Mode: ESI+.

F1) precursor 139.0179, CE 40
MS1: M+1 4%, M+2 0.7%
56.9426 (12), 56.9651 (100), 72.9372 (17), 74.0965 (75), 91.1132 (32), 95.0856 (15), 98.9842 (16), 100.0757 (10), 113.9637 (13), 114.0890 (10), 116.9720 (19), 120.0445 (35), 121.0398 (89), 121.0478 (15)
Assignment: Not annotated. Retention 8.0 min.

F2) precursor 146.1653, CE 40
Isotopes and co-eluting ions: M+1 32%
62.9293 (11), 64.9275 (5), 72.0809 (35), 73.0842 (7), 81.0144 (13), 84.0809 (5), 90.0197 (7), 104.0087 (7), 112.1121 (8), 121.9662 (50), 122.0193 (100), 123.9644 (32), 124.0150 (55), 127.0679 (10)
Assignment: Small ions: 72.0809 C4H10N+. Retention 8.0 min.

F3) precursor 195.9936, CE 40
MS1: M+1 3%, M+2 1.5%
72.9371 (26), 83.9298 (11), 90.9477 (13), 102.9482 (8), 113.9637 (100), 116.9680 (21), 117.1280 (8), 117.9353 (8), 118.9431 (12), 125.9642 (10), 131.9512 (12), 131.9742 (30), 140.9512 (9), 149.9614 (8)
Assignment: Likely inorganic or metal-containing ion. Confidence 0.80. Retention 8.0 min.

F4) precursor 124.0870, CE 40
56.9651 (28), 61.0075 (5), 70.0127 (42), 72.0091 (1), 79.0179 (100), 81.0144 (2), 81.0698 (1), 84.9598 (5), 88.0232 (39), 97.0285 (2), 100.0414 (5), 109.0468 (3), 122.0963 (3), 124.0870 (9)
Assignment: Ion formula probably C6H10N3+. The call may need more than this one scan. Much of the strong signal is not assigned to this ion. The spectrum may be mixed. Retention 8.0 min.

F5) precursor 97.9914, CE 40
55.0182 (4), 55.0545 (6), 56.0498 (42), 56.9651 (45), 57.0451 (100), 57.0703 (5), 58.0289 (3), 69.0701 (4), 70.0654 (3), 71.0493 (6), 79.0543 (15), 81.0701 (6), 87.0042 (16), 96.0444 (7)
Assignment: Unknown. The spectrum may be mixed. Retention 8.0 min.

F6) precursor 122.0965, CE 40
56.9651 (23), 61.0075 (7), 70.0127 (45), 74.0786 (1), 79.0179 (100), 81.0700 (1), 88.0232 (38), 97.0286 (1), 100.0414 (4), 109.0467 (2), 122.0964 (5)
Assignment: Ion formula probably C8H12N+. The call may need more than this one scan. Much of the strong signal is not assigned to this ion. The spectrum may be mixed. Retention 8.0 min.

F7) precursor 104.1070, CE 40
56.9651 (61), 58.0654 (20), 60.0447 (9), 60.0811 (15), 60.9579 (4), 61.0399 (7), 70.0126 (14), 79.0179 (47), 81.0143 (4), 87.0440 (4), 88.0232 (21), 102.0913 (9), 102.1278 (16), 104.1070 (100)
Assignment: Losses from the precursor: C2H6O to 58.0654. Small ions: 102.0913 C5H12NO+, 60.0811 C3H10N+, 60.0447 C2H6NO+, 58.0654 C3H8N+. The spectrum may be mixed. Retention 8.0 min.

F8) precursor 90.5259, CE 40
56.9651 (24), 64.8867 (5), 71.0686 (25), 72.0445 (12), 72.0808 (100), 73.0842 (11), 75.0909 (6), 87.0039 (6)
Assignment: Unknown. The spectrum may be mixed. Retention 8.0 min.

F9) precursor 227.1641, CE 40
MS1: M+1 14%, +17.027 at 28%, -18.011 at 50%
81.0699 (77, C6H9+), 83.0855 (49, C6H11+), 84.9597 (58), 93.0699 (66, C7H9+), 95.0855 (83, C7H11+), 107.0855 (60, C8H11+), 109.1012 (59, C8H13+), 114.9556 (100), 115.9639 (65), 116.9517 (64), 116.9719 (45), 119.0856 (45, C9H11+), 132.9666 (47), 209.1533 (53, C13H21O2+)
Assignment: Ion formula C13H23O3+; adduct and structure open. Confidence 0.98. Retention 8.0 min.

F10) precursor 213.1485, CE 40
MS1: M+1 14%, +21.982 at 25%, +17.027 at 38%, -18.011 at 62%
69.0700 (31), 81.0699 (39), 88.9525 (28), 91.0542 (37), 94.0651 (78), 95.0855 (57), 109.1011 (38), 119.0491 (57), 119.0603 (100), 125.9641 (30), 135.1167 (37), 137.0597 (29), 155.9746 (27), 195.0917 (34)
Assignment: Ion formula C12H21O3+; adduct and structure open. Retention 8.0 min.

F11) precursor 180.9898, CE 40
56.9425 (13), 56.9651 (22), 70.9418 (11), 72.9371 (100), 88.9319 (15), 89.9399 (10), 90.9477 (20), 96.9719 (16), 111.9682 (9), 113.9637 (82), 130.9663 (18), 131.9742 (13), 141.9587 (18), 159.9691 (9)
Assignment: Likely inorganic or metal-containing ion. Confidence 0.80. The spectrum may be mixed. Retention 8.0 min.

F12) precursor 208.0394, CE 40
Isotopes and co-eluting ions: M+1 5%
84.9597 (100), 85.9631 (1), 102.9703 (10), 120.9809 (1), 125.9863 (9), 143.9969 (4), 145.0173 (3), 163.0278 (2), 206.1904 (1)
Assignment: Likely inorganic or metal-containing ion. Confidence 0.80. Retention 8.0 min.

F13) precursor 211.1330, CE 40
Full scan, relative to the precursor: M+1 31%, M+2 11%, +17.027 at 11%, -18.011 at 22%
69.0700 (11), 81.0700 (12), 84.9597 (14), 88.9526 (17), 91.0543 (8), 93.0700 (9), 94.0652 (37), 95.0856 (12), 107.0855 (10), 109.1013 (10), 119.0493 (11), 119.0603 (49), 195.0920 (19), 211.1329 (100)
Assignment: Ion C12H19O3+, likely [M+H]+ of C12H18O3; structure open. Retention 8.0 min.

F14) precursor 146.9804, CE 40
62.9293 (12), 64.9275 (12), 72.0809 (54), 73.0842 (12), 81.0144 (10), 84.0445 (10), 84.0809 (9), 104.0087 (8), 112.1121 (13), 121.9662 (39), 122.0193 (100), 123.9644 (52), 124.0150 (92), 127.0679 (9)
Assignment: No confident match or formula. The spectrum may be mixed. Retention 8.0 min.

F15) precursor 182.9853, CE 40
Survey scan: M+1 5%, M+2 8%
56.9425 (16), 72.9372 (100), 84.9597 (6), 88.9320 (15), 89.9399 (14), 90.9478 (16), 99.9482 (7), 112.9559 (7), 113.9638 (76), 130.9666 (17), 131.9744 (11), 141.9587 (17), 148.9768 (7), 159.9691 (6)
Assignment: Likely inorganic or metal-containing ion. Confidence 0.80. Retention 8.0 min.

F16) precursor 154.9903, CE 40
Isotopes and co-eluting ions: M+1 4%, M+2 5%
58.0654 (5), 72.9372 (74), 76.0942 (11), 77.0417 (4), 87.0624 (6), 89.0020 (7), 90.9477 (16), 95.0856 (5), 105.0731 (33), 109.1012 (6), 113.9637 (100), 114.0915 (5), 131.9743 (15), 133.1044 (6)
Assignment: Likely inorganic or metal-containing ion. Confidence 0.80. Retention 8.0 min.

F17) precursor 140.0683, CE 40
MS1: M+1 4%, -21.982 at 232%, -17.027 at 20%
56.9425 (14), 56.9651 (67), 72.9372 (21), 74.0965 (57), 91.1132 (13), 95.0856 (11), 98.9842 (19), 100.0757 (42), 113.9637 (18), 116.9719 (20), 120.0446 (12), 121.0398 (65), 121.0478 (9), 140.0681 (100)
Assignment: Ion formula C5H11NNaO2+; adduct and structure open. This ion alone may not settle the call. Much of the strong signal is not assigned to this ion. Retention 8.0 min.

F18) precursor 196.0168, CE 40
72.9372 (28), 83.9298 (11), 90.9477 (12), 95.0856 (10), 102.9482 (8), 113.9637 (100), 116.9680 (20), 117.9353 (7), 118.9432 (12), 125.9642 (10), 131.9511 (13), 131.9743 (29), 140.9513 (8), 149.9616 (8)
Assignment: Likely inorganic or metal-containing ion. Confidence 0.65. The spectrum may be mixed. Retention 8.1 min.

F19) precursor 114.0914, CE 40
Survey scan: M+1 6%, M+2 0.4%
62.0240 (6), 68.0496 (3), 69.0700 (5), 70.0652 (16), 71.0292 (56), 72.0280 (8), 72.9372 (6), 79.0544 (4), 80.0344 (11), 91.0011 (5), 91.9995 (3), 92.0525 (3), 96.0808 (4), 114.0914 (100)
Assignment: Ion C6H12NO+, likely [M+H]+ of C6H11NO; structure open. Retention 8.1 min.

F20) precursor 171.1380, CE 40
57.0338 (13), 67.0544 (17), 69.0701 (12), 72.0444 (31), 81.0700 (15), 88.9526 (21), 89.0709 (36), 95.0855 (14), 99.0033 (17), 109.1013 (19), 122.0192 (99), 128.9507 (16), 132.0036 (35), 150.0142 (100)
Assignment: Ion C10H19O2+, likely [M+H]+ of C10H18O2; structure open. Much of the strong signal is not assigned to this ion. The spectrum may be mixed. Retention 8.1 min.

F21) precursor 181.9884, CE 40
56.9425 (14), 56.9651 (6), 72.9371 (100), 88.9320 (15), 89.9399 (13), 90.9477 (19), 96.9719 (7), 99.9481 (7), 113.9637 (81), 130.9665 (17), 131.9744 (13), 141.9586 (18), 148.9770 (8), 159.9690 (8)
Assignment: Likely inorganic or metal-containing ion. Confidence 0.80. Retention 8.1 min.

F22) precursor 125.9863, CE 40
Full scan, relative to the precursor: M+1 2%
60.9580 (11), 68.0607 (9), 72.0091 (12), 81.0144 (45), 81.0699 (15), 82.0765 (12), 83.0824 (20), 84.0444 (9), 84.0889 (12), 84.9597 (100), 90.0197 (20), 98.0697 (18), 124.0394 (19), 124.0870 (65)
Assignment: No confident match or formula. Retention 8.1 min.

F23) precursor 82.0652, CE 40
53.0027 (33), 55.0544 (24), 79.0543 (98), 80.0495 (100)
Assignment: Ion formula C5H8N+; adduct and structure open. The spectrum may be mixed. Retention 8.1 min.

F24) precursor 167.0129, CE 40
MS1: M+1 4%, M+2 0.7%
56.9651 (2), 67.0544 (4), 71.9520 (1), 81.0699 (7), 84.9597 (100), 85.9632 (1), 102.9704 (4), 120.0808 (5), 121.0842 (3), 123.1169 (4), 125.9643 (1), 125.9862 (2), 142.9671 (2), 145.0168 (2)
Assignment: Reads as calcium adduct ion (CaC5H7N2O2+). Confidence 0.86. Retention 8.1 min.

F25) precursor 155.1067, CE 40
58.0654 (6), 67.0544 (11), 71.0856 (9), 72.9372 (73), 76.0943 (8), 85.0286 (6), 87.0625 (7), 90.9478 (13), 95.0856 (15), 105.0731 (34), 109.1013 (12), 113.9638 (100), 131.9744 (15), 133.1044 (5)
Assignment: Ion C9H15O2+, likely [M+H]+ of C9H14O2; structure open. Much of the strong signal is not assigned to this ion. The spectrum may be mixed. Retention 8.1 min.

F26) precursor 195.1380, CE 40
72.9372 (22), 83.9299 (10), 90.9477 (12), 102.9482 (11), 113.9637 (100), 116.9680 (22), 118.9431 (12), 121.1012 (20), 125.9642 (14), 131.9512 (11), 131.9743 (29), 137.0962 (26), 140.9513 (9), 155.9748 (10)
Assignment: Ion formula C12H19O2+; adduct and structure open. This scan alone may not settle the call. Much of the strong signal is not assigned to this ion. The spectrum may be mixed. Retention 8.1 min.

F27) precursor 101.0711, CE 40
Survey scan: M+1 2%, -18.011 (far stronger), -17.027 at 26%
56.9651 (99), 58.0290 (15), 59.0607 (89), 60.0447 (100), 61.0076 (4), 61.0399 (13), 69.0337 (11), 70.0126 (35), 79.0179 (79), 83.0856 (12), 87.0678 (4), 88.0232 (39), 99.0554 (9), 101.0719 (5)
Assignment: Ion formula probably C4H9N2O+. This ion alone may not settle the call. Retention 8.1 min.

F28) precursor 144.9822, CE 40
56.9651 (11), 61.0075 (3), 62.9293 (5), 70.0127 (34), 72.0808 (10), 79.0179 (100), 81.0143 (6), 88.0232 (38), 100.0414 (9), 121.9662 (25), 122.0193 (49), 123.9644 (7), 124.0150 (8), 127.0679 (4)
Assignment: No confident match or formula. The spectrum may be mixed. Retention 8.1 min.

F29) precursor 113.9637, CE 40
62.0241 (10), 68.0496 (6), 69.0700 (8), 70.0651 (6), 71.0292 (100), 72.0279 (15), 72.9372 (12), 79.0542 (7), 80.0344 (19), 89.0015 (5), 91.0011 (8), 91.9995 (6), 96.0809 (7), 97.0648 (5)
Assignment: Unknown. The spectrum may be mixed. Retention 8.1 min.

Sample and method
Sample origin: Caenorhabditis elegans
Treatment: heat shock
Method: positive mode
Extract: Unfractionated
Data set: Heatshock response of C. elegans using IROA (II)
